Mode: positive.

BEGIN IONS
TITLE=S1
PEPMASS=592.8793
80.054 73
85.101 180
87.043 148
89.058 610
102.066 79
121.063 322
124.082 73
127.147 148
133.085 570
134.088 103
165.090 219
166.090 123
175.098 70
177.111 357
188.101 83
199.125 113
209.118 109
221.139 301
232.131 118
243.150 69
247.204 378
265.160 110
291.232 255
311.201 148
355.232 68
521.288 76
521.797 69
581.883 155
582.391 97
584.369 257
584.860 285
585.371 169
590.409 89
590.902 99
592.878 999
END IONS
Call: Small ions: 127.147 C9H19+, 89.058 C4H9O2+, 85.101 C6H13+. Often a marker: 89.058 (polyethylene glycol unit); isomers are possible. RT 6.3 min.

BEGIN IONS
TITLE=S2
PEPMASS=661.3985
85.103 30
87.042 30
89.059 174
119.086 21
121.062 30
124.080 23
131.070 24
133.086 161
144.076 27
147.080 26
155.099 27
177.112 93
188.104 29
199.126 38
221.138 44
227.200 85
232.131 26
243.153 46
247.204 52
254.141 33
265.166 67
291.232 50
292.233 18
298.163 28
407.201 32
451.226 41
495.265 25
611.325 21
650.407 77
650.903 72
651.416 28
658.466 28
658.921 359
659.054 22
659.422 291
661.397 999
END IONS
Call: Ion formula probably C30H61O15+. RT 6.3 min.

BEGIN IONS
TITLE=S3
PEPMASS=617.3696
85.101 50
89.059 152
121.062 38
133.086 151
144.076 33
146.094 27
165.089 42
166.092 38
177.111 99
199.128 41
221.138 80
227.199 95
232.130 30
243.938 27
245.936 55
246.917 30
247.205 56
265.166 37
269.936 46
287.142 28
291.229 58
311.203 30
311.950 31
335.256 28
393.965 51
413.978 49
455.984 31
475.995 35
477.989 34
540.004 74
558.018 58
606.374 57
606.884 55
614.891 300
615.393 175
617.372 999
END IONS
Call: Small ions: 144.076 C5H10N3O2+, 89.059 C4H9O2+, 85.101 C6H13+. Often a marker: 89.059 (polyethylene glycol unit); isomers are possible. RT 6.4 min.

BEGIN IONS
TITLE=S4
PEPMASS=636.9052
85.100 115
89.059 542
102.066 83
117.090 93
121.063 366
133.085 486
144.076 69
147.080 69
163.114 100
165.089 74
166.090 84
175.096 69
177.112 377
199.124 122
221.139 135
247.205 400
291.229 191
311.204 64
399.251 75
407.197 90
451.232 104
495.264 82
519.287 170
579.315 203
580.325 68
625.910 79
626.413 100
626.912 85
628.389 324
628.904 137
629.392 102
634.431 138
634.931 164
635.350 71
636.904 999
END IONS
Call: Small ions: 89.059 C4H9O2+, 85.100 C6H13+. Often a marker: 89.059 (polyethylene glycol unit); isomers are possible. RT 6.4 min.

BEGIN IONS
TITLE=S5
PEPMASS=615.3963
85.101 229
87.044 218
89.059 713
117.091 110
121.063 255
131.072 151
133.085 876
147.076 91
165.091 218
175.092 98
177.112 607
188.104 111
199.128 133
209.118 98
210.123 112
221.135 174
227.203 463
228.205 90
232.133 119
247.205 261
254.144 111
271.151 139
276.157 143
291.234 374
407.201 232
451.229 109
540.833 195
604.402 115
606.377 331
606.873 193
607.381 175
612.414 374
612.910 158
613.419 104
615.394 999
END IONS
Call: Ion formula probably C29H59O13+. A better scan would help confirm this. RT 6.4 min.

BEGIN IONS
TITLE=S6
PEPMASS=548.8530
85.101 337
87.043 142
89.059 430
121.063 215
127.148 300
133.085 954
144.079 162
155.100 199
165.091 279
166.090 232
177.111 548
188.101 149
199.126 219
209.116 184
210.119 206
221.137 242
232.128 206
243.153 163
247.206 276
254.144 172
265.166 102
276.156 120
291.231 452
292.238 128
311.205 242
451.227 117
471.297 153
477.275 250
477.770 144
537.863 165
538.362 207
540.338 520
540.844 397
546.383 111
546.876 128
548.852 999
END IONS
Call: Small ions: 127.148 C9H19+, 89.059 C4H9O2+, 87.043 C4H7O2+, 85.101 C6H13+. Often a marker: 89.059 (polyethylene glycol unit); isomers are possible. RT 6.4 min.

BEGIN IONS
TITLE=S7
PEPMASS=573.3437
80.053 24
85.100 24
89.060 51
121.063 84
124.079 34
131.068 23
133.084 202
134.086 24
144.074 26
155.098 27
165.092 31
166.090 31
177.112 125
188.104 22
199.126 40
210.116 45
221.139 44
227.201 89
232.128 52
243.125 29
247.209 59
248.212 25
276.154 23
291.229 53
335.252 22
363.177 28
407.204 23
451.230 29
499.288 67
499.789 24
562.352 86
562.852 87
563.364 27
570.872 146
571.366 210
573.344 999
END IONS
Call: Small ions: 89.060 C4H9O2+, 85.100 C6H13+. Often a marker: 89.060 (polyethylene glycol unit); isomers are possible. RT 6.4 min.

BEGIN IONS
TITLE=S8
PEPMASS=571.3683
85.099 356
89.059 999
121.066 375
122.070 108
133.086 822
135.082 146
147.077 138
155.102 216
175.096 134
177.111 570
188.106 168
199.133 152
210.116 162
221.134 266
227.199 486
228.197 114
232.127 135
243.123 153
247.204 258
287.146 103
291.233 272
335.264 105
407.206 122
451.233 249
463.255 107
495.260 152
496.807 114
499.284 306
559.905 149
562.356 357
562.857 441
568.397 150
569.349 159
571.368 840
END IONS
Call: Ion formula probably C27H55O12+. A better scan would help confirm this. RT 6.4 min.

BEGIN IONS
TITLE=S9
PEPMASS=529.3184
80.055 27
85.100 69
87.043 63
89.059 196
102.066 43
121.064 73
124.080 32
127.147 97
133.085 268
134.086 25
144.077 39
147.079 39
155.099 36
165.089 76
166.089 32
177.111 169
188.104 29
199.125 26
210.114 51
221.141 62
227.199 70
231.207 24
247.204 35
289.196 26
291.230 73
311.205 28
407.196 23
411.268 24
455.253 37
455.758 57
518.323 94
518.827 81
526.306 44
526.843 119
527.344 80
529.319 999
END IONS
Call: Small ions: 127.147 C9H19+, 89.059 C4H9O2+, 87.043 C4H7O2+, 85.100 C6H13+. Often a marker: 89.059 (polyethylene glycol unit); isomers are possible. RT 6.4 min.

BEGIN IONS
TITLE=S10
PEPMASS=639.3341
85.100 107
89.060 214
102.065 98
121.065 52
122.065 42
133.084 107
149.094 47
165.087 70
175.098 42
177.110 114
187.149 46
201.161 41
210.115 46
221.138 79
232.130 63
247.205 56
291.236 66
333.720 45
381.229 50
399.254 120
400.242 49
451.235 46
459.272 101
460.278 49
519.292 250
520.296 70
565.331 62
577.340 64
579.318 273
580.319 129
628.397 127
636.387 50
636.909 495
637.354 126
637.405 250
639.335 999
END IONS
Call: Ion formula probably C31H52NaO12+. A better scan would help confirm this. RT 6.4 min.

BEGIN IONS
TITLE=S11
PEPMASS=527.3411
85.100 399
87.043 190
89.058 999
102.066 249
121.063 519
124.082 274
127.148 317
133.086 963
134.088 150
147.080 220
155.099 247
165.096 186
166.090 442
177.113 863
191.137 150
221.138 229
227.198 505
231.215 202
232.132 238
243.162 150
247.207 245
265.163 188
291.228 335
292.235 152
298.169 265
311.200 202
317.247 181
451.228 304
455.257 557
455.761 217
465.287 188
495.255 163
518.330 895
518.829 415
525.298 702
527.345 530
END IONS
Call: Ion formula probably C25H51O11+. A better scan would help confirm this. Some main peaks are unassigned, so the spectrum may be mixed. RT 6.4 min.

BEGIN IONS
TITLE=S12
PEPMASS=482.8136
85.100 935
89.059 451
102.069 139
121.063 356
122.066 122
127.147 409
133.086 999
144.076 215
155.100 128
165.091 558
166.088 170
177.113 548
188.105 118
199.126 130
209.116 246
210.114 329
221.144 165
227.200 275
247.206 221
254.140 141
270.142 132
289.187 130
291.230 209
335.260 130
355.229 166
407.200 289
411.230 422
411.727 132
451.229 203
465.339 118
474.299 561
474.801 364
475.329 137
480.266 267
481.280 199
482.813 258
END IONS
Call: Small ions: 89.059 C4H9O2+, 85.100 C6H13+. Often a marker: 89.059 (polyethylene glycol unit); isomers are possible. RT 6.4 min.

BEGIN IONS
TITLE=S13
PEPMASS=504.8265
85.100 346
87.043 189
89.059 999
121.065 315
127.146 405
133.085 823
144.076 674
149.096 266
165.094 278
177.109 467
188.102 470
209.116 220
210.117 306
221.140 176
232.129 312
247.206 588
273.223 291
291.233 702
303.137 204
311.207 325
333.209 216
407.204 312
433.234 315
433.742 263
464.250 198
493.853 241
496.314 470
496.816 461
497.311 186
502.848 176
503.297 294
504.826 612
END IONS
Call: Small ions: 149.096 C10H13O+, 144.076 C5H10N3O2+, 121.065 C8H9O+, 89.059 C4H9O2+, 87.043 C4H7O2+, 85.100 C6H13+. Often a marker: 89.059 (polyethylene glycol unit); isomers are possible. RT 6.4 min.

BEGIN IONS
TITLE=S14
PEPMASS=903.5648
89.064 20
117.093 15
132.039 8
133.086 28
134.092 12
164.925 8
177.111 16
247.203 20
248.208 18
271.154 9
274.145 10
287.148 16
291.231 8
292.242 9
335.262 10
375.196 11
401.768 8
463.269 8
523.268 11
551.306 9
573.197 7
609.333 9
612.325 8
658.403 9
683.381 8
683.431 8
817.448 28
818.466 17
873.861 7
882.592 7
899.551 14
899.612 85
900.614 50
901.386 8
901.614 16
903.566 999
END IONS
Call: Ion formula probably C45H84NaO16+. Another ion of the same compound would help confirm this. RT 6.4 min.

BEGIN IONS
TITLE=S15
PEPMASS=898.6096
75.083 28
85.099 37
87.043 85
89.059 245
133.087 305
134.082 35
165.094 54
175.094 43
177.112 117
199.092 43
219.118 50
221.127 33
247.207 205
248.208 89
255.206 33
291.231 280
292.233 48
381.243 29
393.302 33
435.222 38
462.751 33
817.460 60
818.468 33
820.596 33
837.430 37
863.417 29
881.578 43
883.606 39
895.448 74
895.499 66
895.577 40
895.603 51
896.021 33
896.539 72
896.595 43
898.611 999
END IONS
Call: Ion C45H88NO16+, likely [M+NH4]+ of C45H84O16; structure open. (p = 0.75). RT 6.4 min.
Ranked candidates for C45H84O16 [M+NH4]+: CCCCCCCCCc1ccc(OCCOCCOCCOCCOCCOCCOCCOCCOCCOCCOCCOCCOCCOCCOCCO)cc1: 0.19; CCCCCCC(C)(C)c1ccc(OCCOCCOCCOCCOCCOCCOCCOCCOCCOCCOCCOCCOCCOCCOCCO)cc1: 0.11; none of these: 0.70
Peak formulas, by exact mass: 87.043 C4H7O2+; 89.059 C4H9O2+; 133.087 C6H13O3+; 247.207 C17H27O+; 291.231 C19H31O2+; 381.243 C25H33O3+; 435.222 C20H35O10+; 881.578 C45H85O16+; 898.611 C45H88NO16+ (precursor)

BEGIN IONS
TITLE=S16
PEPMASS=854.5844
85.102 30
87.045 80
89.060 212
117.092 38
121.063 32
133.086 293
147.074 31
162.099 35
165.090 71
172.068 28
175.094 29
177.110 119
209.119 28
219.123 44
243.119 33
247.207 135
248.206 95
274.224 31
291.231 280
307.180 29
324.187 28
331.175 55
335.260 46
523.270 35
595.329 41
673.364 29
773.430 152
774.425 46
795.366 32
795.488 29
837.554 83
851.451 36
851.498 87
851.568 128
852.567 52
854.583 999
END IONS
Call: Likely CCCCCCCCCc1ccc(OCCOCCOCCOCCOCCOCCOCCOCCOCCOCCOCCOCCOCCOCCO)cc1 (C43H80O15, [M+NH4]+). (p = 0.71). RT 6.4 min.
Ranked candidates for C43H80O15 [M+NH4]+: CCCCCCCCCc1ccc(OCCOCCOCCOCCOCCOCCOCCOCCOCCOCCOCCOCCOCCOCCO)cc1: 0.71; none of these: 0.29
Peak formulas, by exact mass: 87.045 C4H7O2+; 89.060 C4H9O2+ from *CCOCCO; 133.086 C6H13O3+ from *CCOCCOCCO; 165.090 C10H13O2+; 219.123 C10H19O5+; 291.231 C19H31O2+ from *CCOCCOc1ccc(CCCCCCCCC)cc1; 331.175 C16H27O7+; 335.260 C24H33N+•; 595.329 C28H51O13+; 837.554 C43H81O15+; 854.583 C43H84NO15+ (precursor)

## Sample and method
Organism or sample type: Homo sapiens
Acquired on: maXis
Study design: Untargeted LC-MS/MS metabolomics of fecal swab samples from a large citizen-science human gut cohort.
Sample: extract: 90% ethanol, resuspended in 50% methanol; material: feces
Project: AmericanGut3K dataset
